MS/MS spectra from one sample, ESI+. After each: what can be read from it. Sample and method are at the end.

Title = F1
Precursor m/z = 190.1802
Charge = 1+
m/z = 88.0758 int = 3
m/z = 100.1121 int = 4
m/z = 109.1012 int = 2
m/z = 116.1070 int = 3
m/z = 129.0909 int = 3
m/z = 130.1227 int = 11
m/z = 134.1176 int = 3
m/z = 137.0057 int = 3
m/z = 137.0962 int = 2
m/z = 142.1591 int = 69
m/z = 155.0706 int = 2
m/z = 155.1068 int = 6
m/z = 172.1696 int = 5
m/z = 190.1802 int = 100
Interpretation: C10H24NO2+; most likely C10H23NO2 as [M+H]+. No structure assigned. Retention time: 3.7 min.
Ranked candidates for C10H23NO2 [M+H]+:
N-butyl-N-(2-hydroxyethyl)butan-1-amine oxide, CCCC[N+]([O-])(CCO)CCCC (in silico), p=0.08
2-(dibutylamino)ethane-1,1-diol, CCCCN(CCCC)CC(O)O, p=0.04
other, p=0.88

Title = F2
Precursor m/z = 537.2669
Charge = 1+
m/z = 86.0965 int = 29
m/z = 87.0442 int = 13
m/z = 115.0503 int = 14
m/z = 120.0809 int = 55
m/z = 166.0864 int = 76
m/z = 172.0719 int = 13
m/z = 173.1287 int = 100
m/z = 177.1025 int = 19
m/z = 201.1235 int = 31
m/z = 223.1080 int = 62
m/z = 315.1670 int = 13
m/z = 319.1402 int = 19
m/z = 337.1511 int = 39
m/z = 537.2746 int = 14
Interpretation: Low-mass fragments fit 173.1287 C8H17N2O2+, 166.0864 C9H12NO2+, 120.0809 C8H10N+. Formula candidates: C24H37N6O8+ (100% of fragment height). If right, neutral C24H36N6O8, [M+H]+. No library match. Retention time: 4.2 min.

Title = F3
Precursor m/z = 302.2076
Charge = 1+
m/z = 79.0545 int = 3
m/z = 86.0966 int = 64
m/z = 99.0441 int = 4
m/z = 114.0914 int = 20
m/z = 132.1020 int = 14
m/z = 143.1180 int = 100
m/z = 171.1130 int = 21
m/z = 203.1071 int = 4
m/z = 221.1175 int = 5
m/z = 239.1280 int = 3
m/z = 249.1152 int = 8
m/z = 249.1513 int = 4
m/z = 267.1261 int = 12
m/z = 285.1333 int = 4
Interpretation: Tentative composition C14H28N3O4+. Retention time: 4.2 min.

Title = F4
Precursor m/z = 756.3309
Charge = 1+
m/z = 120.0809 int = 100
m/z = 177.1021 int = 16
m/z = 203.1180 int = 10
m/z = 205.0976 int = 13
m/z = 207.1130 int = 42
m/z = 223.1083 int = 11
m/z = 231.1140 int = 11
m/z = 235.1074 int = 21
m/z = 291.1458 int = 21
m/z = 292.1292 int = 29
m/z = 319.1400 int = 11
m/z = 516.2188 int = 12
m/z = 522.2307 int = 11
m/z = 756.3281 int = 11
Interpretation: Tentative composition C34H46N9O11+. Retention time: 4.3 min.

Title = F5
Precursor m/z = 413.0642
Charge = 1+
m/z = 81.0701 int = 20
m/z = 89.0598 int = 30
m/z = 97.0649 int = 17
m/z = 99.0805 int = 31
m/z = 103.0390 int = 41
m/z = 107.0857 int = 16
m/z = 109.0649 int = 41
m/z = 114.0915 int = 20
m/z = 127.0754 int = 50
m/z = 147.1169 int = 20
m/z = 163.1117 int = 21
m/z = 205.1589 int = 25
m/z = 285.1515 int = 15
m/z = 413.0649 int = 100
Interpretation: Low-mass fragments fit 127.0754 C7H11O2+, 109.0649 C7H9O+, 103.0390 C4H7O3+. Formula candidates: C16H17N2O9S+ (87% of fragment height). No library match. Retention time: 4.8 min.

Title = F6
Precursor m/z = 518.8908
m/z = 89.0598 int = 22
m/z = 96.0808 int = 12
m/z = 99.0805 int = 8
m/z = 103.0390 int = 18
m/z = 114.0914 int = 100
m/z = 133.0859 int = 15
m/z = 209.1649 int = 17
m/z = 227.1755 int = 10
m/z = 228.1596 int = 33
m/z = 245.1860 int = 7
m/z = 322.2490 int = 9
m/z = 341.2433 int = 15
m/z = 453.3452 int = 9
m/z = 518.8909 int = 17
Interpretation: Low-mass fragments fit 114.0914 C6H12NO+, 103.0390 C4H7O3+, 89.0598 C4H9O2+. Formula: undetermined. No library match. Retention time: 5.2 min.

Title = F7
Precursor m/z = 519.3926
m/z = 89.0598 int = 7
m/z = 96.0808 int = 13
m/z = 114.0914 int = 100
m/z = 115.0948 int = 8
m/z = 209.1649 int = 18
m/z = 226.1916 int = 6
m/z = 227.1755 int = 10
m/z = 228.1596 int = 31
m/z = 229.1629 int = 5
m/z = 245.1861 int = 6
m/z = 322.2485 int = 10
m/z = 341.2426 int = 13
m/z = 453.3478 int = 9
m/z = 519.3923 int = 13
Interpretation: Low-mass fragments fit 114.0914 C6H12NO+, 96.0808 C6H10N+, 89.0598 C4H9O2+. Formula: undetermined. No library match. Retention time: 5.2 min.

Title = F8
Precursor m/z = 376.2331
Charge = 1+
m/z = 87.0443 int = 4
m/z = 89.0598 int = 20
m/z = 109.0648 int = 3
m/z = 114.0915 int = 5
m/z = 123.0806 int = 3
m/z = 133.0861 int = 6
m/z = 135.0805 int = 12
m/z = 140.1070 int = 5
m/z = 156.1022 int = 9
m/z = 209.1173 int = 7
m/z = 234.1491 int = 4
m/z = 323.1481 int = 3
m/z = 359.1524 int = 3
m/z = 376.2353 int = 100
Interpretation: Tentative composition C18H34NO7+. Retention time: 5.5 min.

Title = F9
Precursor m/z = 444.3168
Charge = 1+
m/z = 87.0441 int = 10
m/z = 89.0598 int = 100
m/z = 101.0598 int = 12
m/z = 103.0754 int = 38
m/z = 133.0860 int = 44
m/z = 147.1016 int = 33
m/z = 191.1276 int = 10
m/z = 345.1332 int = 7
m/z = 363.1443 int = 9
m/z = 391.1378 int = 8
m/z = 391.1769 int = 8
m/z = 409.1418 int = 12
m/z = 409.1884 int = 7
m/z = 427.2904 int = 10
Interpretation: C20H46NO9+; most likely C20H42O9 as [M+NH4]+. No structure assigned. Class: Organooxygen compounds. Retention time: 5.5 min.

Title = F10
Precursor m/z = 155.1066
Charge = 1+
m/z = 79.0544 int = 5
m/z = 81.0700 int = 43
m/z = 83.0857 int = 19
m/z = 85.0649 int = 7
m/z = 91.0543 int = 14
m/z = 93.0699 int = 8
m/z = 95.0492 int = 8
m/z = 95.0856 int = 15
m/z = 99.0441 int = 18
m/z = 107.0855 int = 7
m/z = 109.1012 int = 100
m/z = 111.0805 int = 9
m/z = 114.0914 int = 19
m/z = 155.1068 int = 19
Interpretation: Losses from the precursor: CH2O2 to 109.1012, C4H8 to 99.0441, C2H4O2 to 95.0856. C9H15O2+; most likely C9H14O2 as [M+H]+. No structure assigned. Retention time: 5.9 min.
Ranked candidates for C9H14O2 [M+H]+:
3-ethyl-2-ethylidenepentanedial, CC=C(C=O)C(CC)CC=O, p=0.04
5,5-dimethyl-3-methylideneoxepan-2-one, C=C1CC(C)(C)CCOC1=O, p=0.03
3-methylidene-4-propan-2-yloxan-2-one, C=C1C(=O)OCCC1C(C)C, p=0.03
other, p=0.90

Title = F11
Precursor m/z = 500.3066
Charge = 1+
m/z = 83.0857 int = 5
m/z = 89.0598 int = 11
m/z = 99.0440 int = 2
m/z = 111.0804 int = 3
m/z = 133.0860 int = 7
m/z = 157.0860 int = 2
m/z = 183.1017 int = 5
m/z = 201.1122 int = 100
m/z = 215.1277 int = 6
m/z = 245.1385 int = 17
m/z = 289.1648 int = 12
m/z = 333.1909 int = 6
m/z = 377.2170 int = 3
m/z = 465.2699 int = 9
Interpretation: C22H46NO11+; most likely C22H42O11 as [M+NH4]+. No structure assigned. Retention time: 6.1 min.

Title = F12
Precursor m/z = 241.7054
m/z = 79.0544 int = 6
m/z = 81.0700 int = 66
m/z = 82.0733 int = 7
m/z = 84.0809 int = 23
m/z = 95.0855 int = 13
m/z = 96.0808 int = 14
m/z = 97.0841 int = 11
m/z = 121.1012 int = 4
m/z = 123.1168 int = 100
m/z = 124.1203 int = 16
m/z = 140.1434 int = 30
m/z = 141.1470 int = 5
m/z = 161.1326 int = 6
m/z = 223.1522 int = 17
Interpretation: Formula: undetermined. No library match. Retention time: 6.4 min.

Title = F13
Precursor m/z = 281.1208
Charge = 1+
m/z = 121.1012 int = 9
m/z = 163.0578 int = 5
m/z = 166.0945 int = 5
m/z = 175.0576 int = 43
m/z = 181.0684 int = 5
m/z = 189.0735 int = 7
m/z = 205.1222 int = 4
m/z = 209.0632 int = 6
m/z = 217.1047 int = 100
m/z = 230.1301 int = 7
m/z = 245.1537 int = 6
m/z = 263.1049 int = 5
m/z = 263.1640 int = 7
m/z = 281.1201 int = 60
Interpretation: Losses from the precursor: CH2O2 + H2O to 217.1047. Tentative composition C15H21O3S+. Retention time: 6.4 min.
Ranked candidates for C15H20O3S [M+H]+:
4-(2-hydroxyethyl)-3-phenylsulfanyl-5-propyloxolan-2-one, CCCC1OC(=O)C(Sc2ccccc2)C1CCO, p=0.29
other, p=0.71

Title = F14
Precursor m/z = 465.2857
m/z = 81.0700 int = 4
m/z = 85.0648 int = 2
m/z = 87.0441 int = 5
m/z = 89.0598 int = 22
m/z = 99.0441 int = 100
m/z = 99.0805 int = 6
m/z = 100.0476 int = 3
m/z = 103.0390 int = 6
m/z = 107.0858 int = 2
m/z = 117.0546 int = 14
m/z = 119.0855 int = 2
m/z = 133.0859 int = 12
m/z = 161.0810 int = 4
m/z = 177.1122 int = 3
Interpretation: Low-mass fragments fit 117.0546 C5H9O3+, 99.0441 C5H7O2+, 89.0598 C4H9O2+. Formula candidates: C26H41O7+ (94% of fragment height). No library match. Retention time: 6.6 min.

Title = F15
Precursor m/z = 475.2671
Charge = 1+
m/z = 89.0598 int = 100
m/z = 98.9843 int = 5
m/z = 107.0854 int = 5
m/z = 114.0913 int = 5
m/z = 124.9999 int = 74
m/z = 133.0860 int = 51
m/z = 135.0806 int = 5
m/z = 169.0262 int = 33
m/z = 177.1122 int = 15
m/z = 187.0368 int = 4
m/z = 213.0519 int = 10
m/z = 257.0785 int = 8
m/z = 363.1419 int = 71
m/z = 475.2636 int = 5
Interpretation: Low-mass fragments fit 133.0860 C6H13O3+, 107.0854 C8H11+, 89.0598 C4H9O2+. Formula candidates: C25H40NaO7+ (97% of fragment height). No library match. Retention time: 6.7 min.

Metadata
Source given for the study: environmental samples
Acquired on: Q Exactive
Study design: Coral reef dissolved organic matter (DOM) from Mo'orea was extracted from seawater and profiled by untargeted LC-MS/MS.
Material: seawater DOM (PPL extract)
Setting: coral reef, Mo'orea
Method: Q Exactive LC-MS/MS, PPL extract
Project: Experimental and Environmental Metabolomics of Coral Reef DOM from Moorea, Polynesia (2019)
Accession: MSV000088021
